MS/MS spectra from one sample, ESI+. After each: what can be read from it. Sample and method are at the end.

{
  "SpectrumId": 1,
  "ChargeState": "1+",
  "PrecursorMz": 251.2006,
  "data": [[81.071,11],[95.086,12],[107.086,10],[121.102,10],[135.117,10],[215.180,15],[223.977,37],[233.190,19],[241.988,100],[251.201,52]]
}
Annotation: The ion is C16H27O2+. RT 1060 s. CE 25.

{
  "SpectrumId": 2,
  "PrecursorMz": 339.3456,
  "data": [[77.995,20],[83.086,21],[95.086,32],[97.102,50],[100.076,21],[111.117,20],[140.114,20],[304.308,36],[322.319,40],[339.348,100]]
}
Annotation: Tentatively the lipid FA 22:1 amide (C22H43NO, [M+H]+). What was isolated is the M+1 isotope of that ion. RT 1063 s. CE 25.

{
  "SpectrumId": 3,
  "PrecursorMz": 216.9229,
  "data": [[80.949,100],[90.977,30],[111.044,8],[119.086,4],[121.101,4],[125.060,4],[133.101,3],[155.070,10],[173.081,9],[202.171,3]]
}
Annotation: Likely salt cluster ion: C2H2O4ClNa4+. RT 1065 s. CE 25.

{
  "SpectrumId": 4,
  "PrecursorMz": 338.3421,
  "data": [[81.071,18,"C6H9+"],[83.086,32,"C6H11+"],[88.113,54,"C5H14N+"],[95.086,25,"C7H11+"],[97.102,46,"C7H13+"],[111.117,19,"C8H15+"],[149.133,21,"C11H17+"],[303.305,35,"C22H39+ (loss of H2O + NH3)"],[321.315,33],[338.342,100,"C22H44NO+ (precursor)"]]
}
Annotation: Ion C22H44NO+, likely [M+H]+ of C22H43NO; structure open. Class: Fatty Acyls. RT 1066 s. CE 25.

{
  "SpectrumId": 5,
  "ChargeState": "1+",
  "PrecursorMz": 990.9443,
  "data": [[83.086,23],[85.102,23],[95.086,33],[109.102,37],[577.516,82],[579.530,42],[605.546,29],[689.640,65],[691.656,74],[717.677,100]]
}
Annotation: The ion is C63H124NO6+. This scan alone may not settle the call. RT 1066 s. CE 25.

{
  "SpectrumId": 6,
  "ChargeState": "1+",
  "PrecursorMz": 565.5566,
  "data": [[85.102,100,"C6H13+"],[95.086,13,"C7H11+"],[322.059,11],[548.615,15],[561.473,11],[565.550,36]]
}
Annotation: Ion formula probably C37H73O3+. This scan alone may not settle the call. RT 1067 s. CE 25.

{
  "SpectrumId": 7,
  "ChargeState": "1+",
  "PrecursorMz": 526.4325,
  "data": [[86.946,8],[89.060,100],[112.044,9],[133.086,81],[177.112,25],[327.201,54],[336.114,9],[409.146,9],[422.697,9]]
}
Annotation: Ion C27H60NO8+, likely [M+NH4]+ of C27H56O8; structure open. Class: Organooxygen compounds. This scan alone may not settle the call. RT 1067 s. CE 25.
Possible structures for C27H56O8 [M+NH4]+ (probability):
  CCCCCCCCCCCCCOCCOCCOCCOCCOCCOCCOCCO, p=27%
  CC(C)CCCCCCCCCCOCCOCCOCCOCCOCCOCCOCCO, p=6%
  CCCCCCCCCCCC(C)OCCOCCOCCOCCOCCOCCOCCO (in silico), p=4%
  something else, p=63%

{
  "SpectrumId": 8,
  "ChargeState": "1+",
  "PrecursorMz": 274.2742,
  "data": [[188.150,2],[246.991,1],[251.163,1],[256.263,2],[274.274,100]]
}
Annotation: Ion formula probably C16H36NO2+. RT 1069 s. CE 25.

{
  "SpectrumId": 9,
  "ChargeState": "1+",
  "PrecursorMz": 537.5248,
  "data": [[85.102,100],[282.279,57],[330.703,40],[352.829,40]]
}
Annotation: Ion formula probably C35H69O3+. This scan alone may not settle the call. RT 1070 s. CE 25.

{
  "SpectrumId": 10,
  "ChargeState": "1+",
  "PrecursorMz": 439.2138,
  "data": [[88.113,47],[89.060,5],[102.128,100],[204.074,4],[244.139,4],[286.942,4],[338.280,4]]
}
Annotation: Small ions: 102.128 C6H16N+, 88.113 C5H14N+. RT 1071 s. CE 25.

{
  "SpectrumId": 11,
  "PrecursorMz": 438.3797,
  "data": [[89.060,61],[102.129,30],[118.839,22],[133.086,87],[148.911,20],[151.978,22],[189.826,20],[239.149,100,"C10H23O6+"]]
}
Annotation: Ion formula probably C23H52NO6+. Class: Organooxygen compounds. RT 1071 s. CE 25.

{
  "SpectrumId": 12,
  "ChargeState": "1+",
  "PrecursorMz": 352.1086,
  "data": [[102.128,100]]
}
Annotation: Small ions: 102.128 C6H16N+. Ranked ion formulas (unconfirmed): C9H22NO13+ (score 0.67, explains 57%). RT 1072 s. CE 25.

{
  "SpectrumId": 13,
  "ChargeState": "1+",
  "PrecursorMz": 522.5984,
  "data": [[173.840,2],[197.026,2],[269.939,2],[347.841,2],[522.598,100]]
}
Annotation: Ion formula probably C36H76N+. RT 1073 s. CE 25.

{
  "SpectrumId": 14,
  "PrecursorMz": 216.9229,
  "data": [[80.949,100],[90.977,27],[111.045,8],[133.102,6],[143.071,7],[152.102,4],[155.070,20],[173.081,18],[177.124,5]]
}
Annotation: Likely salt cluster ion: C2H2O4ClNa4+. RT 1073 s. CE 25.

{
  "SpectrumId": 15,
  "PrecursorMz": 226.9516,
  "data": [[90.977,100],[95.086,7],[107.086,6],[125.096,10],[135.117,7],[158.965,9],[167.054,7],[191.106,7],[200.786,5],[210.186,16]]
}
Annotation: Likely salt cluster ion: C3HO4F3Na3+. RT 1074 s. CE 25.

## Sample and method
Source: Homo sapiens
Acquired on: Thermo Q Exactive Orbitrap
Strain: RCC4
Medium: DMEM with 10% fetal bovine serum
Extract: methanol-chloroform lipid extraction
Material: renal cancer cells
Method: positive ion mode
Genotype: STBD1 knockdown (shSTBD1)
Data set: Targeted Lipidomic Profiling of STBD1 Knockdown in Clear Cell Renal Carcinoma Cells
